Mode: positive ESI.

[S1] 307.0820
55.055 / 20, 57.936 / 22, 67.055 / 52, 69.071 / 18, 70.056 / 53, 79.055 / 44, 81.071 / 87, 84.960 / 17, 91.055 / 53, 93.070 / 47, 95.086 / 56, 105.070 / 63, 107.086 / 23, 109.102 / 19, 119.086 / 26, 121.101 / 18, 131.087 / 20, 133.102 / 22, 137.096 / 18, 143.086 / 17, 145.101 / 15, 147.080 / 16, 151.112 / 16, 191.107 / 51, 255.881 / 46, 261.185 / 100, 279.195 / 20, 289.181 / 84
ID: Fragments with one fitting formula: 145.101 C11H13+, 143.086 C11H11+, 133.102 C10H13+, 131.087 C10H11+, 109.102 C8H13+, 107.086 C8H11+, 105.070 C8H9+, 95.086 C7H11+, 93.070 C7H9+, 91.055 C7H7+, 81.071 C6H9+, 79.055 C6H7+, 69.071 C5H9+, 67.055 C5H7+, 55.055 C4H7+. RT 5.3 min.

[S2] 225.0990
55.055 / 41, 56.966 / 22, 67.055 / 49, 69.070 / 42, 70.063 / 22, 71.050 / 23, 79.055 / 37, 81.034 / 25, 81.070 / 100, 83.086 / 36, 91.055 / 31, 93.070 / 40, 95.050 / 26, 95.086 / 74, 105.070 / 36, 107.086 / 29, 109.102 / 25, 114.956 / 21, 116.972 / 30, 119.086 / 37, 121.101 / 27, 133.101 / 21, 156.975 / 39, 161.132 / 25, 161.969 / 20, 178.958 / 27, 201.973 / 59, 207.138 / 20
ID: Fragments with one fitting formula: 133.101 C10H13+, 121.101 C9H13+, 119.086 C9H11+, 109.102 C8H13+, 107.086 C8H11+, 105.070 C8H9+, 95.086 C7H11+, 93.070 C7H9+, 91.055 C7H7+, 83.086 C6H11+, 81.070 C6H9+, 79.055 C6H7+, 69.070 C5H9+, 67.055 C5H7+, 55.055 C4H7+. RT 5.3 min.

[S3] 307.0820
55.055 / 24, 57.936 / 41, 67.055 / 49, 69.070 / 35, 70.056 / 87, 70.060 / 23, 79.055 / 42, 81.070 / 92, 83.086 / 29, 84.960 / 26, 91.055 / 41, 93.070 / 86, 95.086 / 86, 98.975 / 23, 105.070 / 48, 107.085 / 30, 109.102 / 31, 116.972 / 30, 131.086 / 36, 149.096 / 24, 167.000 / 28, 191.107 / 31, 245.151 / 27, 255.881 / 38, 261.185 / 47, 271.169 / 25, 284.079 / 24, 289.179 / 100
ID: Ion formula probably C16H11N4O3+. The call may need more than this one scan. RT 5.3 min.

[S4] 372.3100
55.055 / 10 "C4H7+", 55.935 / 9, 67.055 / 48 "C5H7+", 69.071 / 32 "C5H9+", 79.055 / 47 "C6H7+", 81.070 / 38 "C6H9+", 86.097 / 89 "C5H12N+", 91.055 / 14 "C7H7+", 93.070 / 11 "C7H9+", 95.086 / 9 "C7H11+", 107.049 / 15 "C7H7O+", 107.086 / 15 "C8H11+", 117.080 / 8, 119.086 / 10 "C9H11+", 120.081 / 9 "C8H10N+", 121.101 / 12 "C9H13+", 132.102 / 65 "C6H14NO2+", 135.117 / 16 "C10H15+", 137.046 / 19, 145.101 / 17 "C11H13+", 163.111 / 13 "C11H15O+", 173.096 / 15 "C12H13O+", 188.068 / 19, 225.110 / 55, 227.128 / 10, 354.228 / 100
ID: Ion formula probably C21H42NO4+. This scan alone may not settle the call. RT 5.3 min.

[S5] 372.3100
67.055 / 20 "C5H7+", 69.071 / 12 "C5H9+", 79.055 / 14 "C6H7+", 81.070 / 22 "C6H9+", 86.097 / 75 "C5H12N+", 91.055 / 15 "C7H7+", 93.070 / 16 "C7H9+", 95.050 / 7 "C6H7O+", 95.086 / 6 "C7H11+", 107.049 / 30 "C7H7O+", 107.086 / 12 "C8H11+", 117.070 / 4 "C9H9+", 119.086 / 7 "C9H11+", 121.101 / 13 "C9H13+", 131.085 / 6 "C10H11+", 132.102 / 47 "C6H14NO2+", 135.117 / 17 "C10H15+", 145.101 / 20 "C11H13+", 155.085 / 6 "C12H11+", 163.112 / 21 "C11H15O+", 173.096 / 16 "C12H13O+", 188.068 / 7, 191.107 / 15 "C12H15O2+", 209.118 / 4, 225.109 / 5, 227.127 / 11, 308.223 / 12, 354.228 / 100
ID: Ion formula probably C21H42NO4+. This scan alone may not settle the call. RT 5.3 min.

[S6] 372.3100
55.055 / 5 "C4H7+", 67.055 / 20 "C5H7+", 69.071 / 8 "C5H9+", 79.055 / 17 "C6H7+", 81.034 / 6 "C5H5O+", 81.070 / 19 "C6H9+", 83.050 / 5 "C5H7O+", 86.097 / 85 "C5H12N+", 91.055 / 13 "C7H7+", 93.070 / 18 "C7H9+", 95.049 / 7 "C6H7O+", 95.086 / 7 "C7H11+", 97.065 / 13 "C6H9O+", 107.049 / 31 "C7H7O+", 107.086 / 7 "C8H11+", 117.070 / 5 "C9H9+", 121.101 / 20 "C9H13+", 132.102 / 69 "C6H14NO2+", 133.101 / 5 "C10H13+", 135.117 / 22 "C10H15+", 137.046 / 5, 145.101 / 22 "C11H13+", 163.112 / 27 "C11H15O+", 173.095 / 22 "C12H13O+", 191.107 / 14 "C12H15O2+", 227.127 / 18, 308.224 / 7, 354.228 / 100
ID: Ion formula probably C21H42NO4+. This scan alone may not settle the call. RT 5.4 min.

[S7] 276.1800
55.055 / 40 "C4H7+", 56.966 / 23, 57.071 / 40 "C4H9+", 59.082 / 24, 64.074 / 27, 67.055 / 31 "C5H7+", 69.070 / 24 "C5H9+", 79.055 / 51 "C6H7+", 81.071 / 40 "C6H9+", 84.960 / 34, 89.060 / 25 "C4H9O2+", 93.070 / 59 "C7H9+", 95.086 / 43 "C7H11+", 105.070 / 61 "C8H9+", 107.086 / 32 "C8H11+", 119.085 / 55 "C9H11+", 131.086 / 49 "C10H11+", 133.101 / 29 "C10H13+", 180.888 / 34, 208.883 / 36, 229.929 / 31, 259.170 / 100
ID: Ion formula probably C13H26NO5+. RT 5.4 min.

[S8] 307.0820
55.055 / 24 "C4H7+", 57.071 / 24 "C4H9+", 57.936 / 97, 67.055 / 33 "C5H7+", 68.927 / 20, 79.055 / 40 "C6H7+", 81.070 / 100 "C6H9+", 91.055 / 49 "C7H7+", 93.070 / 43 "C7H9+", 95.050 / 24 "C6H7O+", 95.086 / 99 "C7H11+", 105.070 / 35 "C8H9+", 107.086 / 30 "C8H11+", 109.101 / 36, 121.102 / 33, 131.086 / 36 "C10H11+", 133.101 / 41, 192.175 / 25, 199.893 / 29, 255.881 / 37, 289.179 / 45
ID: Ion formula probably C15H15O7+. The call may need more than this one scan. RT 5.4 min.

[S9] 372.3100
55.055 / 4 "C4H7+", 67.055 / 21 "C5H7+", 69.071 / 9 "C5H9+", 79.055 / 14 "C6H7+", 81.034 / 8 "C5H5O+", 81.070 / 15 "C6H9+", 86.097 / 92 "C5H12N+", 91.055 / 9 "C7H7+", 93.070 / 18 "C7H9+", 95.049 / 13 "C6H7O+", 95.086 / 7 "C7H11+", 97.065 / 13 "C6H9O+", 105.070 / 7 "C8H9+", 107.050 / 32 "C7H7O+", 107.086 / 9 "C8H11+", 117.070 / 7 "C9H9+", 119.086 / 8 "C9H11+", 121.101 / 20 "C9H13+", 132.102 / 69 "C6H14NO2+", 135.117 / 14 "C10H15+", 145.101 / 22 "C11H13+", 163.112 / 25 "C11H15O+", 173.096 / 24 "C12H13O+", 191.107 / 14 "C12H15O2+", 227.128 / 20, 276.196 / 7, 308.221 / 10, 354.227 / 100
ID: Ion formula probably C21H42NO4+. This scan alone may not settle the call. RT 5.4 min.

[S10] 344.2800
55.055 / 21 "C4H7+", 57.034 / 27 "C3H5O+", 67.055 / 54 "C5H7+", 69.071 / 32 "C5H9+", 71.050 / 24 "C4H7O+", 79.055 / 55 "C6H7+", 81.034 / 34 "C5H5O+", 81.070 / 100 "C6H9+", 83.050 / 14 "C5H7O+", 85.029 / 15 "C4H5O2+", 91.055 / 35 "C7H7+", 93.070 / 50 "C7H9+", 95.049 / 27 "C6H7O+", 95.086 / 37 "C7H11+", 97.065 / 24 "C6H9O+", 99.081 / 32 "C6H11O+", 105.070 / 30 "C8H9+", 107.049 / 15 "C7H7O+", 107.086 / 27 "C8H11+", 109.065 / 38 "C7H9O+", 117.070 / 20 "C9H9+", 119.086 / 18 "C9H11+", 121.101 / 26 "C9H13+", 123.081 / 36 "C8H11O+", 127.076 / 20 "C7H11O2+", 131.086 / 18 "C10H11+", 221.153 / 14, 241.236 / 36
ID: Ion formula probably C19H38NO4+. RT 5.4 min.

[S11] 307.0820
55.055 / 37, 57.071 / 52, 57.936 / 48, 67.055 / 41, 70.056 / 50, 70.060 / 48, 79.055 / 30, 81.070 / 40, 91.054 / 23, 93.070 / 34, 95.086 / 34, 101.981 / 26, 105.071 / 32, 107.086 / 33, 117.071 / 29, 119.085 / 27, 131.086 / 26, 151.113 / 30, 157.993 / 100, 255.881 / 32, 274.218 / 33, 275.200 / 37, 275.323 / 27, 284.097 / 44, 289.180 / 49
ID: Ion formula probably C16H11N4O3+. The call may need more than this one scan. RT 5.4 min.

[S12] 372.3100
55.055 / 8 "C4H7+", 67.055 / 29 "C5H7+", 69.070 / 10 "C5H9+", 79.055 / 34 "C6H7+", 81.034 / 10 "C5H5O+", 81.070 / 34 "C6H9+", 83.050 / 7 "C5H7O+", 86.097 / 91 "C5H12N+", 91.055 / 24 "C7H7+", 93.070 / 23 "C7H9+", 95.049 / 11 "C6H7O+", 95.086 / 12 "C7H11+", 105.071 / 7 "C8H9+", 107.049 / 32 "C7H7O+", 107.086 / 9 "C8H11+", 119.086 / 7 "C9H11+", 121.101 / 9 "C9H13+", 131.086 / 12 "C10H11+", 132.102 / 57 "C6H14NO2+", 135.117 / 13 "C10H15+", 145.064 / 7 "C10H9O+", 145.101 / 25 "C11H13+", 163.112 / 29 "C11H15O+", 173.097 / 11 "C12H13O+", 191.107 / 8 "C12H15O2+", 227.129 / 23, 319.191 / 8, 354.227 / 100
ID: Ion formula probably C21H42NO4+. This scan alone may not settle the call. RT 5.4 min.

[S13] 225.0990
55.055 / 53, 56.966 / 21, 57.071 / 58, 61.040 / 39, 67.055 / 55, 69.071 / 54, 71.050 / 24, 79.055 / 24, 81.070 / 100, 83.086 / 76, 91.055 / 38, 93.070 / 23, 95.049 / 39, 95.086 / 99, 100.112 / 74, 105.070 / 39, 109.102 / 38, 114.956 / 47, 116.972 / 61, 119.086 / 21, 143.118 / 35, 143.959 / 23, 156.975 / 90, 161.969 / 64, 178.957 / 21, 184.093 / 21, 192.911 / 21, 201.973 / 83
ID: Fragments with one fitting formula: 119.086 C9H11+, 109.102 C8H13+, 105.070 C8H9+, 100.112 C6H14N+, 95.086 C7H11+, 93.070 C7H9+, 91.055 C7H7+, 83.086 C6H11+, 81.070 C6H9+, 79.055 C6H7+, 69.071 C5H9+, 67.055 C5H7+, 57.071 C4H9+, 55.055 C4H7+. RT 5.4 min.

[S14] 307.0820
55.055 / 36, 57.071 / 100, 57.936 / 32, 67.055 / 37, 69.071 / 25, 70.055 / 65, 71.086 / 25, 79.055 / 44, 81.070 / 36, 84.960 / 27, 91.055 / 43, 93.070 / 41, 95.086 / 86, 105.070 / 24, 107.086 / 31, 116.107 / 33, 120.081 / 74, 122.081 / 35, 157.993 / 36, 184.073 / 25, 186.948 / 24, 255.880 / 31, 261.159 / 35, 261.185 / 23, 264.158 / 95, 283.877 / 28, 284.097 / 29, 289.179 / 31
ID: Ion formula probably C16H11N4O3+. The call may need more than this one scan. RT 5.4 min.

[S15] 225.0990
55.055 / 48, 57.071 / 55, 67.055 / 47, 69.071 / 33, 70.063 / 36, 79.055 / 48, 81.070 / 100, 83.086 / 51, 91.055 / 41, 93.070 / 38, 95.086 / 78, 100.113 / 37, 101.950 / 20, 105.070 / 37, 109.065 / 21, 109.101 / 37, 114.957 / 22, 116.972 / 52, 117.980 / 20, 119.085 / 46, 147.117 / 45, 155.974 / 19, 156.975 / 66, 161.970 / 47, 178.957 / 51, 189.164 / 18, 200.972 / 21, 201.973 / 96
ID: Fragments with one fitting formula: 109.101 C8H13+, 105.070 C8H9+, 100.113 C6H14N+, 95.086 C7H11+, 93.070 C7H9+, 91.055 C7H7+, 83.086 C6H11+, 81.070 C6H9+, 79.055 C6H7+, 69.071 C5H9+, 67.055 C5H7+, 57.071 C4H9+, 55.055 C4H7+. RT 5.5 min.

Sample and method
Sample origin: Papio
MS platform: Q Exactive
Preparation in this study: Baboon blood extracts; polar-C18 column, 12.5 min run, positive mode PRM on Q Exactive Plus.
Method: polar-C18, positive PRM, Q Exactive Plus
Material: blood
Title: Massive UTEP BB Pos PRM 04192019
